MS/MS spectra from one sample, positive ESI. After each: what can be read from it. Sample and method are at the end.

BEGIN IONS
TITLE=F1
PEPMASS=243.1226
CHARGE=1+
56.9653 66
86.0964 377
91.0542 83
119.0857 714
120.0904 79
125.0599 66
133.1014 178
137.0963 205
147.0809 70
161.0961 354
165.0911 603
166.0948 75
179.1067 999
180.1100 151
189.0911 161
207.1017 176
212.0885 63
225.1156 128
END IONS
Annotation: Neutral losses: 2 H2O to 207.1017, 3 H2O to 189.0911, CH2O2 + H2O to 179.1067. Fragments with one fitting formula: 133.1014 C10H13+, 119.0857 C9H11+, 91.0542 C7H7+, 86.0964 C5H12N+. Often a marker: 86.0964 (leucine or isoleucine immonium); isomers are possible. RT 143 s.

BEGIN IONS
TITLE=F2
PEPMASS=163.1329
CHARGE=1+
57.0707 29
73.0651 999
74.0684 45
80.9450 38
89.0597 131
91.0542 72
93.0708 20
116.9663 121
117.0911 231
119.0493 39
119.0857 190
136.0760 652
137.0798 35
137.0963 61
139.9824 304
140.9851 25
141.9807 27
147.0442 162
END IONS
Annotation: [M+H]+ of C8H18O3, probably Diethylene glycol diethyl ether, CCOCCOCCOCC. Some main peaks are unassigned, so the spectrum may be mixed. RT 144 s.

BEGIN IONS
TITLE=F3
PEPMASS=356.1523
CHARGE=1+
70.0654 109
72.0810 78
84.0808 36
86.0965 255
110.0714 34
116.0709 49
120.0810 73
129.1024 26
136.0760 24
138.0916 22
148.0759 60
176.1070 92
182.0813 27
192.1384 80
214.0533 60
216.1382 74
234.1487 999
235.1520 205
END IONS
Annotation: Ranked ion formulas (unconfirmed): C17H26NO5S+ (91% of fragment height). Fragments with one fitting formula: 120.0810 C8H10N+, 86.0965 C5H12N+, 72.0810 C4H10N+, 70.0654 C4H8N+. Often a marker: 86.0965 (leucine or isoleucine immonium); isomers are possible. RT 144 s.

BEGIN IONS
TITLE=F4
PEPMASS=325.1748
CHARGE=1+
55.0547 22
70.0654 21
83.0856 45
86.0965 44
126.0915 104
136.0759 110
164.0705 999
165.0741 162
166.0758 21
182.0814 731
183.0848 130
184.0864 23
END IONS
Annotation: Best ion formula, uncertain: C16H25N2O5+. This spectrum alone may not be enough to confirm it. Confidence 0.63. RT 145 s.
Annotated peaks: 182.0814 C9H12NO3+ | 164.0705 C9H10NO2+ | 136.0759 C8H10NO+ | 126.0915 C7H12NO+ | 86.0965 C5H12N+ | 83.0856 C6H11+

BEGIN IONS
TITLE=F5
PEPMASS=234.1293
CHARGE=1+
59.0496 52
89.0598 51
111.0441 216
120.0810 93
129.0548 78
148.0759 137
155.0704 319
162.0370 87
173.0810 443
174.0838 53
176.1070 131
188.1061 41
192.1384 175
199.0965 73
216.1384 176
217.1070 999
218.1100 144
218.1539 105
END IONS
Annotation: Fragments with one fitting formula: 120.0810 C8H10N+, 59.0496 C3H7O+. RT 146 s.

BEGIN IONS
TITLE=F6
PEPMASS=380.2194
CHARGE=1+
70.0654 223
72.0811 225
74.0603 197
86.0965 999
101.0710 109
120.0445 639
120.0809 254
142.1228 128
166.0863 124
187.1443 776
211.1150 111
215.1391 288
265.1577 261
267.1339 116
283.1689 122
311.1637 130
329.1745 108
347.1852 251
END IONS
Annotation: Tentatively Thr-Ile-Phe, CCC(C)C(NC(=O)C(N)C(C)O)C(=O)NC(Cc1ccccc1)C(=O)O or a related isomer (C19H29N3O5, [M+H]+). Class: Polypeptides. Confidence 0.52. RT 147 s.
Possible structures for C19H29N3O5 [M+H]+ (probability): Ile-Thr-Phe, CCC(C)C(N)C(=O)NC(C(=O)NC(Cc1ccccc1)C(=O)O)C(C)O: 30% | Leu-Thr-Phe, CC(C)CC(N)C(=O)NC(C(=O)NC(Cc1ccccc1)C(=O)O)C(C)O: 8% | Thr-Ile-Phe, CCC(C)C(NC(=O)C(N)C(C)O)C(=O)NC(Cc1ccccc1)C(=O)O: 3% | other: 59%
Annotated peaks: 347.1852 C18H25N3O4+• | 329.1745 C18H23N3O3+• | 311.1637 C18H21N3O2+• | 283.1689 C17H21N3O+• | 267.1339 C13H19N2O4+ | 265.1577 C17H19N3+• | 215.1391 C10H19N2O3+ | 187.1443 C9H19N2O2+ | 166.0863 C9H12NO2+ | 142.1228 C8H16NO+ | 120.0809 C8H10N+ | 120.0445 C7H6NO+ | 101.0710 C4H9N2O+ | 86.0965 C5H12N+ | 74.0603 C3H8NO+ | 72.0811 C4H10N+ | 70.0654 C4H8N+

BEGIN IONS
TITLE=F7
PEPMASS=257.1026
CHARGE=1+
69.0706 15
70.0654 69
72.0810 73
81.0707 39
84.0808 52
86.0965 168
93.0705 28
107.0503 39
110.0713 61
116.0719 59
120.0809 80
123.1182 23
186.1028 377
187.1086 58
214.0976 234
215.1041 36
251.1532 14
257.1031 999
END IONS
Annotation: [M+H]+ of C13H12N4O2, probably Lumiflavin, Cc1cc2nc3c(O)nc(=O)nc-3n(C)c2cc1C. Class: Pteridines and derivatives. Confidence 0.78. RT 148 s.
Possible structures for C13H12N4O2 [M+H]+ (probability): Lumiflavin, Cc1cc2nc3c(O)nc(=O)nc-3n(C)c2cc1C: 78% | other: 22%
Annotated peaks: 257.1031 C13H13N4O2+ (precursor) | 214.0976 C12H12N3O+ (loss of HNCO) | 186.1028 C11H12N3+ (loss of C2HNO2) | 120.0809 C8H10N+ | 110.0713 C5H8N3+ | 107.0503 C7H7O+ | 93.0705 C7H9+ | 81.0707 C6H9+ | 70.0654 C4H8N+

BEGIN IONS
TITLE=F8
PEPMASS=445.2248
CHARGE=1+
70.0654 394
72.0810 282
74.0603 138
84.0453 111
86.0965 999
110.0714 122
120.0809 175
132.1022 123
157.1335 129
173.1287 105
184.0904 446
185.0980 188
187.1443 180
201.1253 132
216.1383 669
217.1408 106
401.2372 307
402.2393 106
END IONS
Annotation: Neutral losses: CO2 to 401.2372. Fragments with one fitting formula: 120.0809 C8H10N+, 86.0965 C5H12N+, 84.0453 C4H6NO+, 74.0603 C3H8NO+, 72.0810 C4H10N+, 70.0654 C4H8N+. Often a marker: 120.0809 (phenylalanine immonium), 86.0965 (leucine or isoleucine immonium), 70.0654 (proline immonium); isomers are possible. RT 148 s.

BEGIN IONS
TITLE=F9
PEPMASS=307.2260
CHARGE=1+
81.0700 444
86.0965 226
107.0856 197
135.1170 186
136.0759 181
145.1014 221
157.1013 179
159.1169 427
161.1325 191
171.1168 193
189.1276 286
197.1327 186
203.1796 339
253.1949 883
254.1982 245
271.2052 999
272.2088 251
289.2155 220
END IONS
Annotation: Neutral losses: H2O to 289.2155, 2 H2O to 271.2052, 3 H2O to 253.1949. Fragments with one fitting formula: 161.1325 C12H17+, 159.1169 C12H15+, 145.1014 C11H13+, 135.1170 C10H15+, 107.0856 C8H11+, 86.0965 C5H12N+, 81.0700 C6H9+. Often a marker: 86.0965 (leucine or isoleucine immonium); isomers are possible. RT 148 s.

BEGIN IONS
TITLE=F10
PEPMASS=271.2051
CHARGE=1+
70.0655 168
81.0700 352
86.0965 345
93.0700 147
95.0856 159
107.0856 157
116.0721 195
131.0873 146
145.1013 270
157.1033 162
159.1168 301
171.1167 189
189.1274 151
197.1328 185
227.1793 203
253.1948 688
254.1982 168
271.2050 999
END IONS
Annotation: Neutral losses: H2O to 253.1948. Fragments with one fitting formula: 171.1167 C13H15+, 159.1168 C12H15+, 145.1013 C11H13+, 107.0856 C8H11+, 95.0856 C7H11+, 93.0700 C7H9+, 81.0700 C6H9+, 70.0655 C4H8N+. Often a marker: 70.0655 (proline immonium); isomers are possible. RT 149 s.

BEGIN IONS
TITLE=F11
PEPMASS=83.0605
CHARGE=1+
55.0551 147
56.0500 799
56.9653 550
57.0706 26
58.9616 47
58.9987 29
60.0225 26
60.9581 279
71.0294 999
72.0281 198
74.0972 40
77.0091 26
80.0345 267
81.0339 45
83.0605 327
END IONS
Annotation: Ion formula C4H7N2+; adduct and structure open. A better scan would help confirm this. Some main peaks are unassigned, so the spectrum may be mixed. RT 149 s.

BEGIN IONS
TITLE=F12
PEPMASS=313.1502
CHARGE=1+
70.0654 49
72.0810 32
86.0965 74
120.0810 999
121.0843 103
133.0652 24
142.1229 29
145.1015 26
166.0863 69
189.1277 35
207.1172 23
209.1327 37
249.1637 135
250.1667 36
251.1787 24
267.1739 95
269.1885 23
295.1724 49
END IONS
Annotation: Fragments with one fitting formula: 120.0810 C8H10N+, 86.0965 C5H12N+. Often a marker: 120.0810 (phenylalanine immonium); isomers are possible. RT 149 s.

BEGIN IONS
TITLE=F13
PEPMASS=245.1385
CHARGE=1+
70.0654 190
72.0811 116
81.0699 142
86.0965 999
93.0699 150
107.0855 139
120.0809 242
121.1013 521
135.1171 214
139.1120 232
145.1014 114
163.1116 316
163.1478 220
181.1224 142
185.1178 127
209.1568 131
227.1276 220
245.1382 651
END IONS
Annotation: Neutral losses: H2O to 227.1276, C2H4O2 to 185.1178, CH2O2 + H2O to 181.1224. Fragments with one fitting formula: 135.1171 C10H15+, 121.1013 C9H13+, 120.0809 C8H10N+, 107.0855 C8H11+, 93.0699 C7H9+, 86.0965 C5H12N+, 81.0699 C6H9+, 72.0811 C4H10N+, 70.0654 C4H8N+. Often a marker: 120.0809 (phenylalanine immonium), 86.0965 (leucine or isoleucine immonium), 70.0654 (proline immonium); isomers are possible. RT 150 s.

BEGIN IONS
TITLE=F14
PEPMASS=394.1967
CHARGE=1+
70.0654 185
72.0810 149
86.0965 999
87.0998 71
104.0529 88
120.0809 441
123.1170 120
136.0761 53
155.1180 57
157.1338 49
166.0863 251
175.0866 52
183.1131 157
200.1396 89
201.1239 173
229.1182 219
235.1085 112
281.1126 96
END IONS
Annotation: Ion C19H28N3O6+, likely [M+H]+ of C19H27N3O6; structure open. Confidence 0.96. RT 150 s.
Possible structures for C19H27N3O6 [M+H]+ (probability): Ile-Asp-Phe, CCC(C)C(N)C(=O)NC(CC(=O)O)C(=O)NC(Cc1ccccc1)C(=O)O: 30% | Leu-Asp-Phe, CC(C)CC(N)C(=O)NC(CC(=O)O)C(=O)NC(Cc1ccccc1)C(=O)O: 12% | other: 58%
Annotated peaks: 281.1126 C13H17N2O5+ | 235.1085 C12H15N2O3+ | 229.1182 C10H17N2O4+ | 201.1239 C9H17N2O3+ | 200.1396 C9H18N3O2+ | 183.1131 C9H15N2O2+ | 175.0866 C10H11N2O+ | 166.0863 C9H12NO2+ | 157.1338 C8H17N2O+ | 155.1180 C8H15N2O+ | 136.0761 C8H10NO+ | 123.1170 C9H15+ | 120.0809 C8H10N+ | 86.0965 C5H12N+ | 72.0810 C4H10N+ | 70.0654 C4H8N+

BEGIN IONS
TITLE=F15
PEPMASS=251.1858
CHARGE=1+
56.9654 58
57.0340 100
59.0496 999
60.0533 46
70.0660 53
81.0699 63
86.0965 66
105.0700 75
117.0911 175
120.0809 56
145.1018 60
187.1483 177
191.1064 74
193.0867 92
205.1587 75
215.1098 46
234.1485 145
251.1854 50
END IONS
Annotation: Tentatively Tetrapropylene glycol, CC(O)COC(C)COC(C)COC(C)CO (C12H26O5, [M+H]+). Class: Organooxygen compounds. Confidence 0.68. RT 151 s.
Possible structures for C12H26O5 [M+H]+ (probability): Tetrapropylene glycol, CC(O)COC(C)COC(C)COC(C)CO: 68% | other: 32%
Annotated peaks: 251.1854 C12H27O5+ (precursor) | 117.0911 C6H13O2+ | 105.0700 C8H9+ | 81.0699 C6H9+ | 59.0496 C3H7O+ | 57.0340 C3H5O+

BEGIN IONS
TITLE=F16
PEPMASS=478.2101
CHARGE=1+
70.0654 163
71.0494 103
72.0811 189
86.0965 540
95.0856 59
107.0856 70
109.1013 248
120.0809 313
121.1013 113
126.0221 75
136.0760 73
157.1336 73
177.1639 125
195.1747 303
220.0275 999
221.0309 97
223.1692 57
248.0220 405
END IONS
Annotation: Fragments with one fitting formula: 121.1013 C9H13+, 120.0809 C8H10N+, 109.1013 C8H13+, 107.0856 C8H11+, 95.0856 C7H11+, 86.0965 C5H12N+, 72.0811 C4H10N+, 70.0654 C4H8N+. Often a marker: 120.0809 (phenylalanine immonium), 86.0965 (leucine or isoleucine immonium), 70.0654 (proline immonium); isomers are possible. RT 151 s.

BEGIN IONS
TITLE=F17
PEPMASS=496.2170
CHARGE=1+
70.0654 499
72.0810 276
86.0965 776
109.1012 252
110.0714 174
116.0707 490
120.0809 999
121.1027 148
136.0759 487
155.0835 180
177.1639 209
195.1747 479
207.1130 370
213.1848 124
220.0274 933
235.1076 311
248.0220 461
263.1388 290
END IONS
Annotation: Fragments with one fitting formula: 120.0809 C8H10N+, 116.0707 C5H10NO2+, 109.1012 C8H13+, 86.0965 C5H12N+, 72.0810 C4H10N+, 70.0654 C4H8N+. Often a marker: 120.0809 (phenylalanine immonium), 86.0965 (leucine or isoleucine immonium), 70.0654 (proline immonium); isomers are possible. RT 151 s.

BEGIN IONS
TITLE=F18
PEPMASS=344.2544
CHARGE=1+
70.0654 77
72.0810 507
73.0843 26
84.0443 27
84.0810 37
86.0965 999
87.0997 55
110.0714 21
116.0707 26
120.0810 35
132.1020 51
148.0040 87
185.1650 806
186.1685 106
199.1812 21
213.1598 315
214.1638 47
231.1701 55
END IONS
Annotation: Tentatively Val-Leu-Ile, CCC(C)C(NC(=O)C(CC(C)C)NC(=O)C(N)C(C)C)C(=O)O or a related isomer (C17H33N3O4, [M+H]+). Class: Polypeptides. Confidence 0.52. RT 153 s.
Possible structures for C17H33N3O4 [M+H]+ (probability): Val-Ile-Ile, CCC(C)C(NC(=O)C(NC(=O)C(N)C(C)C)C(C)CC)C(=O)O: 6% | Val-Ile-Leu, CCC(C)C(NC(=O)C(N)C(C)C)C(=O)NC(CC(C)C)C(=O)O: 4% | Val-Leu-Ile, CCC(C)C(NC(=O)C(CC(C)C)NC(=O)C(N)C(C)C)C(=O)O: 3% | other: 87%
Annotated peaks: 231.1701 C11H23N2O3+ | 213.1598 C11H21N2O2+ | 185.1650 C10H21N2O+ | 132.1020 C6H14NO2+ | 86.0965 C5H12N+ | 72.0810 C4H10N+ | 70.0654 C4H8N+

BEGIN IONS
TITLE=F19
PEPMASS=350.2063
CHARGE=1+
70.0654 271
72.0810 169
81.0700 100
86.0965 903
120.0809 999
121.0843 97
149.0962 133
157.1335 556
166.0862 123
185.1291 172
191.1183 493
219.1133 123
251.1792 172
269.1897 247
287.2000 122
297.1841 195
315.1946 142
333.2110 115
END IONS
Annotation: Ion C18H28N3O4+, likely [M+H]+ of C18H27N3O4; structure open. Class: Polypeptides. Confidence 0.96. RT 153 s.
Possible structures for C18H27N3O4 [M+H]+ (probability): Ala-Ile-Phe, CCC(C)C(NC(=O)C(C)N)C(=O)NC(Cc1ccccc1)C(=O)O: 8% | Leu-Ala-Phe, CC(C)CC(N)C(=O)NC(C)C(=O)NC(Cc1ccccc1)C(=O)O: 5% | other: 87%
Annotated peaks: 315.1946 C18H25N3O2+• | 297.1841 C18H23N3O+• | 287.2000 C17H25N3O+• | 269.1897 C17H23N3+• | 219.1133 C12H15N2O2+ | 191.1183 C11H15N2O+ | 185.1291 C9H17N2O2+ | 166.0862 C9H12NO2+ | 157.1335 C8H17N2O+ | 149.0962 C10H13O+ | 120.0809 C8H10N+ | 86.0965 C5H12N+ | 81.0700 C6H9+ | 72.0810 C4H10N+ | 70.0654 C4H8N+

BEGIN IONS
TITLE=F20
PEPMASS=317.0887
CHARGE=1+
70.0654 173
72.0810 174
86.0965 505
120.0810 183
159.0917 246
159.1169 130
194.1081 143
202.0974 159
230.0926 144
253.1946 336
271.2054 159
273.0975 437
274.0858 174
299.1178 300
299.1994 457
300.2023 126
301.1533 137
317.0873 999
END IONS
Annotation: Best ion formula, uncertain: C14H13N4O5+. This spectrum alone may not be enough to confirm it. RT 153 s.

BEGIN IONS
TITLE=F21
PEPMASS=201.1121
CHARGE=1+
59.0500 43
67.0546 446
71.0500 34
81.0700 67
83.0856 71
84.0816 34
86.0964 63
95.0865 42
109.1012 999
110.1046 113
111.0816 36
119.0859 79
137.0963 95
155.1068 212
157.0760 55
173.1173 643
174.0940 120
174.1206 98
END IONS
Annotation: Tentatively Camphoric acid, CC1(C(=O)O)CCC(C(=O)O)C1(C)C (C10H16O4, [M+H]+). Confidence 0.62. RT 154 s.
Possible structures for C10H16O4 [M+H]+ (probability): Camphoric acid, CC1(C(=O)O)CCC(C(=O)O)C1(C)C: 62% | other: 38%
Annotated peaks: 173.1173 C9H17O3+ (loss of CO) | 155.1068 C9H15O2+ (loss of CH2O2) | 137.0963 C9H13O+ (loss of CH2O2 + H2O) | 119.0859 C9H11+ (loss of CH6O4) | 109.1012 C8H13+ (loss of C2H4O4) | 95.0865 C7H11+ | 83.0856 C6H11+ | 81.0700 C6H9+ | 67.0546 C5H7+ | 59.0500 C3H7O+

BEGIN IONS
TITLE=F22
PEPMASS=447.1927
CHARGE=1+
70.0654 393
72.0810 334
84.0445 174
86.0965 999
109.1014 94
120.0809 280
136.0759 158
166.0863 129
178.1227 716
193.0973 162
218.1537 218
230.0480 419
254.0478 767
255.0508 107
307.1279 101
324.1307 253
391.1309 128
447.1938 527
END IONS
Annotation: Neutral losses: C4H8 to 391.1309. Fragments with one fitting formula: 120.0809 C8H10N+, 109.1014 C8H13+, 86.0965 C5H12N+, 84.0445 C4H6NO+, 72.0810 C4H10N+, 70.0654 C4H8N+. Often a marker: 120.0809 (phenylalanine immonium), 86.0965 (leucine or isoleucine immonium), 84.0445 (glutamate or glutamine fragment); isomers are possible. RT 154 s.

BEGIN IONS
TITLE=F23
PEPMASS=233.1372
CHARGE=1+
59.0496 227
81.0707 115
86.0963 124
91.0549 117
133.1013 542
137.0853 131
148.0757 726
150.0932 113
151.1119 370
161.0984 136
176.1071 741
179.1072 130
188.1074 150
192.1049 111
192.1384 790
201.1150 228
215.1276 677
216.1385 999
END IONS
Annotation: Neutral losses: H2O to 215.1276. Fragments with one fitting formula: 133.1013 C10H13+, 91.0549 C7H7+, 86.0963 C5H12N+, 81.0707 C6H9+, 59.0496 C3H7O+. RT 154 s.

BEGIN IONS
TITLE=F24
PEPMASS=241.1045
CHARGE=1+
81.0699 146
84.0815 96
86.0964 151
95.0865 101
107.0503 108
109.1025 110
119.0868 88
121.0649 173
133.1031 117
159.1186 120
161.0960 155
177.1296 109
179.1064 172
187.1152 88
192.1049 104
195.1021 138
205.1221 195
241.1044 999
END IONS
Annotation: Fragments with one fitting formula: 95.0865 C7H11+, 86.0964 C5H12N+, 81.0699 C6H9+. Often a marker: 86.0964 (leucine or isoleucine immonium); isomers are possible. RT 155 s.

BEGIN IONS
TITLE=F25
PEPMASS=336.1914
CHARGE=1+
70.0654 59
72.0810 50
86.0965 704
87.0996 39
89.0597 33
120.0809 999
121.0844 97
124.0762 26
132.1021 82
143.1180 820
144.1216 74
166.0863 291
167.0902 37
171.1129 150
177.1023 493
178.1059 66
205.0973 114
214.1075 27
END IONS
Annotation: Tentatively Gly-Leu-Phe, CC(C)CC(NC(=O)CN)C(=O)NC(Cc1ccccc1)C(=O)O or a related isomer (C17H25N3O4, [M+H]+). Confidence 0.52. RT 155 s.
Possible structures for C17H25N3O4 [M+H]+ (probability): Gly-Leu-Phe, CC(C)CC(NC(=O)CN)C(=O)NC(Cc1ccccc1)C(=O)O: 29% | Gly-Phe-Leu, CC(C)CC(NC(=O)C(Cc1ccccc1)NC(=O)CN)C(=O)O: 5% | Gly-Phe-Ile, CCC(C)C(NC(=O)C(Cc1ccccc1)NC(=O)CN)C(=O)O: 5% | Gly-Ile-Phe, CCC(C)C(NC(=O)CN)C(=O)NC(Cc1ccccc1)C(=O)O: 5% | other: 56%
Annotated peaks: 205.0973 C11H13N2O2+ | 177.1023 C10H13N2O+ | 171.1129 C8H15N2O2+ | 166.0863 C9H12NO2+ | 143.1180 C7H15N2O+ | 132.1021 C6H14NO2+ | 120.0809 C8H10N+ | 86.0965 C5H12N+ | 72.0810 C4H10N+ | 70.0654 C4H8N+

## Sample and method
Source: Mus musculus
MS platform: Q-Exactive
Preparation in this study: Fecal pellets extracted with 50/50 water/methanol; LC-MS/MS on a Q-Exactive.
This injection: medium: high-fat diet; time: collection 2; treatment: intermittent hypoxia (IHH); dose: 4 weeks; latitude and longitude as deposited: 32.84 N, 117.26 W; cage: 10; setting: In chamber; genotype: LDLR knockout; material: feces; extract: 50/50 water/methanol
Dataset: Mouse Fecal Metabolites
Accession: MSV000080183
